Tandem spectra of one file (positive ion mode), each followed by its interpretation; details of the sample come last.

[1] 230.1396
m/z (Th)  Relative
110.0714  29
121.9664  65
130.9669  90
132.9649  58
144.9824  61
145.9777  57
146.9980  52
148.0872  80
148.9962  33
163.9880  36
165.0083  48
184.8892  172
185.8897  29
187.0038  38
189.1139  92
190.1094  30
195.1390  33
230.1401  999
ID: Ion formula probably C12H16N5+. A better scan would help confirm this. RT = 423 s

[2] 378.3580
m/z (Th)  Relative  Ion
57.0340  38
57.0704  999  C4H9+
58.0737  52
59.0496  430  C3H7O+
71.0859  843  C5H11+
72.0892  48
85.1013  589  C6H13+
86.1046  42
90.9767  92
97.1012  43  C7H13+
99.1170  81  C7H15+
107.9669  77
113.1325  30
117.0912  124  C6H13O2+
158.9643  39
227.2370  43
285.2788  51  C18H37O2+
361.3310  34
ID: Tentatively 1-[1-(1-dodecoxypropan-2-yloxy)propan-2-yloxy]propan-2-ol, CCCCCCCCCCCCOCC(C)OCC(C)OCC(C)O or a related isomer (C21H44O4, [M+NH4]+). Class: Organooxygen compounds. RT = 424 s.
Structure candidates for C21H44O4 [M+NH4]+, most likely first: 1-[1-(1-dodecoxypropan-2-yloxy)propan-2-yloxy]propan-2-ol, CCCCCCCCCCCCOCC(C)OCC(C)OCC(C)O, p=0.69; 2-[2-(2-dodecoxypropoxy)propoxy]propan-1-ol, CCCCCCCCCCCCOC(C)COC(C)COC(C)CO, p=0.08; other, p=0.23

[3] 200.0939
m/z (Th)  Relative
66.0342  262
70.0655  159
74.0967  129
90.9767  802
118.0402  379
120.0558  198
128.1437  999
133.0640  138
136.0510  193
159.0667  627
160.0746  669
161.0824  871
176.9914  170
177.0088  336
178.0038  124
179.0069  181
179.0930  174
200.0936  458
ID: Ion formula probably C10H10N5+. This spectrum alone may not be enough to confirm it. RT = 424 s

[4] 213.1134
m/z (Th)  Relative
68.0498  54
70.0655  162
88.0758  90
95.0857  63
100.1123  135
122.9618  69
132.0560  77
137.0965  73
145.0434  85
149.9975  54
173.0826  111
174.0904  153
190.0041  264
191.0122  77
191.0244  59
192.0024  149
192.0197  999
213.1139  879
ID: Ion formula probably C12H13N4+. A better scan would help confirm this. RT = 424 s

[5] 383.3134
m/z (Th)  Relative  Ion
55.0548  16  C4H7+
57.0704  26  C4H9+
69.0702  14  C5H9+
81.0700  18  C6H9+
83.0856  42  C6H11+
95.0856  18  C7H11+
97.1014  46  C7H13+
109.1012  19  C8H13+
111.1170  17  C8H15+
114.0914  10
123.0419  22
125.1329  10  C9H17+
137.0577  30
248.1753  10
303.3046  34
321.3150  31
338.3415  105
383.3132  999  precursor
ID: Composition C21H44NaO4+; not identified further. This ion alone may not settle the call. RT = 424 s

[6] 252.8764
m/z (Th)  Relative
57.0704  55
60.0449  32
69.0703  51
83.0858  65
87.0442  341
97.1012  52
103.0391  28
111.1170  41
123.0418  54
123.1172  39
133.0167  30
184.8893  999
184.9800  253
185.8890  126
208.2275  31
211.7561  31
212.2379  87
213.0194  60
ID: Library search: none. Formula: undetermined. RT = 428 s

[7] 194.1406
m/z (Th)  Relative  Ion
58.0656  161  C3H8N+
70.0655  226  C4H8N+
85.0762  171  C4H9N2+
89.0598  999
109.0763  183  C6H9N2+
110.0715  242  C5H8N3+
111.0920  419  C6H11N2+
112.0871  375  C5H10N3+
124.0872  171  C6H10N3+
133.0863  168
135.0444  326
136.0874  463  C7H10N3+
137.1078  132  C8H13N2+
138.1030  172  C7H12N3+
151.0980  328  C7H11N4+
153.1136  431  C7H13N4+
177.1139  212
194.1406  515  precursor
ID: Composition C9H16N5+; not identified further. A better scan would help confirm this. RT = 428 s

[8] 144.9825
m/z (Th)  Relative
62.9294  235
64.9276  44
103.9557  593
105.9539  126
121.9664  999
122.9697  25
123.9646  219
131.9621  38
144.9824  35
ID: Reads as inorganic or metal-containing ion. RT = 429 s

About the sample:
Instrument: Q Exactive
Study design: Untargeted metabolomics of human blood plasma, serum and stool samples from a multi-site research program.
Run type: standard
Study: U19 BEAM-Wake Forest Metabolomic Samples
